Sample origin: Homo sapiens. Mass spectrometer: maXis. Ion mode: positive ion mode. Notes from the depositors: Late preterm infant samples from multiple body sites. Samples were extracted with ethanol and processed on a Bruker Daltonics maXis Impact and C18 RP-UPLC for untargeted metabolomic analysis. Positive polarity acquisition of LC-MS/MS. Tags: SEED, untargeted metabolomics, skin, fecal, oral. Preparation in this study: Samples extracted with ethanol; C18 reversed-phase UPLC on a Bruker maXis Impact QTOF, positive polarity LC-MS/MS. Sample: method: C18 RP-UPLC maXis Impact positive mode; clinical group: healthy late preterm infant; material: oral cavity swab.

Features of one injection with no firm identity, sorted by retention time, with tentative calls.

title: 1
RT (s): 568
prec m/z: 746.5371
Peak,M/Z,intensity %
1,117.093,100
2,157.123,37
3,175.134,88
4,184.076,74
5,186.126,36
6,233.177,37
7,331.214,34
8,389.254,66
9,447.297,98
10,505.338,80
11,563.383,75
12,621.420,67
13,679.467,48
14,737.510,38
Unassigned.

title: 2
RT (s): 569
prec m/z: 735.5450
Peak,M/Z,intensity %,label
1,87.046,41,C4H7O2+
2,99.081,35,C6H11O+
3,108.088,54,
4,115.076,45,C6H11O2+
5,117.092,100,C6H13O2+
6,137.108,29,
7,157.123,48,C9H17O2+
8,166.129,21,
9,175.134,59,
10,184.074,43,
11,233.177,27,
12,291.217,11,
13,337.107,10,
14,367.272,9,
Ion formula probably C42H76N2O6P+. A better scan would help confirm this. (p = 0.85)

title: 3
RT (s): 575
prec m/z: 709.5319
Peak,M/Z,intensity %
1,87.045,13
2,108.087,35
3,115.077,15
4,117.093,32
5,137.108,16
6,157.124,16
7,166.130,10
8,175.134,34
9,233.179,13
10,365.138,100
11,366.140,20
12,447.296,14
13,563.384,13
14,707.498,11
Fragments with one fitting formula: 157.124 C9H17O2+, 137.108 C8H13N2+, 87.045 C4H7O2+.

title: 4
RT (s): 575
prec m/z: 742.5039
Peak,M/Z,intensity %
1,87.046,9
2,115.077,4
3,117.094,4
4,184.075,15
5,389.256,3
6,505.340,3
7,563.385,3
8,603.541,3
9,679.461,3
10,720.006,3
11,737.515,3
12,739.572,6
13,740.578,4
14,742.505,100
Fragments with one fitting formula: 115.077 C6H11O2+, 87.046 C4H7O2+.

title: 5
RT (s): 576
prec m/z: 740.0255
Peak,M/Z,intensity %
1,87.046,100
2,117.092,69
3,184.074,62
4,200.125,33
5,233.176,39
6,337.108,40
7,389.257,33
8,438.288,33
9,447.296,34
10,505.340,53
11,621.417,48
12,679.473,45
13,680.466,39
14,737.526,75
Fragments with one fitting formula: 87.046 C4H7O2+.

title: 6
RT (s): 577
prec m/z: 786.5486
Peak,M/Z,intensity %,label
1,117.093,7,C6H13O2+
2,175.134,6,C9H19O3+
3,184.074,21,
4,186.126,3,
5,233.177,3,C12H25O4+
6,389.255,6,
7,447.295,7,
8,505.342,6,
9,563.380,4,
10,621.421,4,
11,679.465,5,
12,737.513,2,
13,783.595,3,
14,786.549,100,C44H78NNaO7P+ (precursor)
Ion formula probably C44H78NNaO7P+. This ion alone may not settle the call. (p = 0.75)

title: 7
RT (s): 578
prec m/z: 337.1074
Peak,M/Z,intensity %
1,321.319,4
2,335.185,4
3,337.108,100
Ion formula probably C18H18NaO5+. A better scan would help confirm this.

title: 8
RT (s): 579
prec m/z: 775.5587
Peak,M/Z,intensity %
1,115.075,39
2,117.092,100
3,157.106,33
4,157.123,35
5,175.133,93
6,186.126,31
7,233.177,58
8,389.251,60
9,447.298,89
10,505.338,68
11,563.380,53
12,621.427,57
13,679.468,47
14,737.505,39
No confident match or formula.

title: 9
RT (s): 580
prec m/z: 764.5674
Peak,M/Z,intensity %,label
1,87.046,59,C4H7O2+
2,99.081,39,C6H11O+
3,108.087,77,
4,115.077,50,C6H11O2+
5,117.092,100,C6H13O2+
6,118.096,13,
7,137.107,28,
8,157.123,52,C9H17O2+
9,166.130,19,
10,175.134,78,C9H19O3+
11,176.137,10,
12,184.075,61,
13,233.176,29,C12H25O4+
14,367.275,11,
Tentatively the lipid PC O-36:6 (C44H78NO7P, [M+H]+). A better scan would help confirm this. (p = 0.60)

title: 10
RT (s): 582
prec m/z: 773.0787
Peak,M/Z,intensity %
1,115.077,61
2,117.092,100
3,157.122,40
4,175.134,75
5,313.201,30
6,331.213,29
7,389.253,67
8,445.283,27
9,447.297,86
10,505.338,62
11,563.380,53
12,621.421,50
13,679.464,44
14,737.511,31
Unknown.

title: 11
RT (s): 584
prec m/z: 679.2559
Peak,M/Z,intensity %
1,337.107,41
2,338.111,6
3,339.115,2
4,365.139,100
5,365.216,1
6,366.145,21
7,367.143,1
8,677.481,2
Formula candidates: C33H43O15+ (95% of fragment height); C40H39O10+ (95% of fragment height).

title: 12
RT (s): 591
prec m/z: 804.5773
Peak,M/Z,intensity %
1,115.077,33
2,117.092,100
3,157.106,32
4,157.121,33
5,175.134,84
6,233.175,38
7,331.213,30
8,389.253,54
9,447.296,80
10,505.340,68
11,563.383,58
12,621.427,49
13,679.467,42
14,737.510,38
No confident match or formula.

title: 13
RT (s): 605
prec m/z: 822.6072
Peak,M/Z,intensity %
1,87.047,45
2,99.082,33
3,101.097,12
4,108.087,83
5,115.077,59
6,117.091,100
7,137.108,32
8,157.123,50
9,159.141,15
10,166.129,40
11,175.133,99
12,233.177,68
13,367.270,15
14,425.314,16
No confident match or formula.

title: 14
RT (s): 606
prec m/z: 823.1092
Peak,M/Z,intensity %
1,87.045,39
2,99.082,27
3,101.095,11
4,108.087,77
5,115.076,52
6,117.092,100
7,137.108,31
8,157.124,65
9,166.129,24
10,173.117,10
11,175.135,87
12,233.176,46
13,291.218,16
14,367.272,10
Fragments with one fitting formula: 137.108 C8H13N2+, 87.045 C4H7O2+.

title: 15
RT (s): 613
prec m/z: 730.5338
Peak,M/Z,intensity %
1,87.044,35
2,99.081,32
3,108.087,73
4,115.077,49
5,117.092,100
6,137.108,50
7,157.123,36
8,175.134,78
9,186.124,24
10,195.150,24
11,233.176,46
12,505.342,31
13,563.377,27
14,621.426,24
Fragments with one fitting formula: 137.108 C8H13N2+, 87.044 C4H7O2+.

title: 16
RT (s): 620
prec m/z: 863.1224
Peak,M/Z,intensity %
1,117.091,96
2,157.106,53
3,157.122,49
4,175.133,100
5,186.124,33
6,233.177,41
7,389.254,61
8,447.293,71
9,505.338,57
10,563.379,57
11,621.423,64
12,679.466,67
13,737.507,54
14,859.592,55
Unassigned.

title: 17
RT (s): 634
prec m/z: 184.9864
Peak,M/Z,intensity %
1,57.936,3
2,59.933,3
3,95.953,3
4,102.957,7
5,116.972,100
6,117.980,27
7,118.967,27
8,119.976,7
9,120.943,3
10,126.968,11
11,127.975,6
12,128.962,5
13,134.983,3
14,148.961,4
Reads as inorganic or metal-containing ion. (p = 0.80)

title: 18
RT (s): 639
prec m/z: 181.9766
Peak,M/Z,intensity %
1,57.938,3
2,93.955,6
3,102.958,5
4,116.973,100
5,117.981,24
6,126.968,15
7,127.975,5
Reads as inorganic or metal-containing ion. (p = 0.80)

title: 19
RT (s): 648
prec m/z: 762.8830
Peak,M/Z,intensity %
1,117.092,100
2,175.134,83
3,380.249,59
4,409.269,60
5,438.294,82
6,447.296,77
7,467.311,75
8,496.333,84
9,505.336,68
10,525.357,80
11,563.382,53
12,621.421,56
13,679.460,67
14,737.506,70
Not annotated.

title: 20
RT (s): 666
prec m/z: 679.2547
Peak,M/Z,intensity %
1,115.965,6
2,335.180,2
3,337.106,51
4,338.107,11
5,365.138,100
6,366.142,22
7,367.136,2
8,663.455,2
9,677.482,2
Formula candidates: C40H39O10+ (84% of fragment height).

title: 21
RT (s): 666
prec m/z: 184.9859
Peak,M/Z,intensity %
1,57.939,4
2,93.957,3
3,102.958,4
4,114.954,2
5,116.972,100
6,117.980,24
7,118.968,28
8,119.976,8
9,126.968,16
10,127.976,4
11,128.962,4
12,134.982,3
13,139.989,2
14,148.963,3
Reads as inorganic or metal-containing ion. (p = 0.80)

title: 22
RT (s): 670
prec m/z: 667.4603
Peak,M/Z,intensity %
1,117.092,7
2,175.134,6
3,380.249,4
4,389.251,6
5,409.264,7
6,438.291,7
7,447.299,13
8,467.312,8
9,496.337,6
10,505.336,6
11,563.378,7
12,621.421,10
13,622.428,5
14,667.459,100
Neutral losses: C2H6O to 621.421.

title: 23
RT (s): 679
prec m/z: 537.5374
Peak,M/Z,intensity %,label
1,115.965,2,
2,281.295,15,C18H37N2+
3,282.280,100,C18H36NO+
4,283.283,17,
5,299.307,17,C18H39N2O+
6,300.311,3,
7,310.311,2,
8,318.794,1,
9,336.804,3,
10,381.802,4,
11,426.801,4,
12,471.795,2,
13,489.815,2,
14,537.538,3,C34H69N2O2+ (precursor)
Tentatively N-[2-(hexadecanoylamino)ethyl]hexadecanamide, CCCCCCCCCCCCCCCC(=O)NCCNC(=O)CCCCCCCCCCCCCCC or a related isomer (C34H68N2O2, [M+H]+). Likely class: Fatty Acyls. (p = 0.66).
Structure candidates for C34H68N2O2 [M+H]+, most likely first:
N-[2-(hexadecanoylamino)ethyl]hexadecanamide, CCCCCCCCCCCCCCCC(=O)NCCNC(=O)CCCCCCCCCCCCCCC (0.66)
none of these (0.34)

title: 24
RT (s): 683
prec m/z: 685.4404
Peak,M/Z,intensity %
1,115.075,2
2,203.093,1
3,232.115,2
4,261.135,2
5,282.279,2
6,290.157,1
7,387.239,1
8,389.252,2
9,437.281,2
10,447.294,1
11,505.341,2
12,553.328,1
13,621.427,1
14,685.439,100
Ion formula probably C42H63NaO4P+. This ion alone may not settle the call.

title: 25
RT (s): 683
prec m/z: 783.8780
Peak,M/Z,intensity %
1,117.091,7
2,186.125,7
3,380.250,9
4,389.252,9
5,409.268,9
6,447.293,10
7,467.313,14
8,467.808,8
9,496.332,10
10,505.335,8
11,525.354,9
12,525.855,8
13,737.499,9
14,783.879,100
No annotation.

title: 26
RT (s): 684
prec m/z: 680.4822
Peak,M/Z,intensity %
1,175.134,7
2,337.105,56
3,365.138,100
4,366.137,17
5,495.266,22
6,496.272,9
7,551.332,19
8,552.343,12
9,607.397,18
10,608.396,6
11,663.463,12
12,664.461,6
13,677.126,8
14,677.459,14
Ion formula probably C42H67NO4P+. A better scan would help confirm this.

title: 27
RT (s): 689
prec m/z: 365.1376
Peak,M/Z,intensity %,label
1,105.032,5,
2,163.076,4,C10H11O2+
3,243.101,11,
4,363.182,3,
5,365.138,100,C20H22NaO5+ (precursor)
Ion formula probably C20H22NaO5+. A better scan would help confirm this. (p = 0.88)

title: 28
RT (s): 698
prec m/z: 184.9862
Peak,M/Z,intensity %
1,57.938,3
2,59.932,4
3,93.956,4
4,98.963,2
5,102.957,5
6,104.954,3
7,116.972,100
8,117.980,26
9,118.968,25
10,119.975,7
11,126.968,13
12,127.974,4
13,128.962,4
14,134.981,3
Reads as inorganic or metal-containing ion. (p = 0.80)

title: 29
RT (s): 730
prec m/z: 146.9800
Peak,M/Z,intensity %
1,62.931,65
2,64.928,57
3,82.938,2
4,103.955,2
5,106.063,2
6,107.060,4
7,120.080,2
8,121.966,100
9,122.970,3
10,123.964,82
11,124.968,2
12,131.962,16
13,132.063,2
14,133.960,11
Reads as inorganic or metal-containing ion. (p = 0.80)
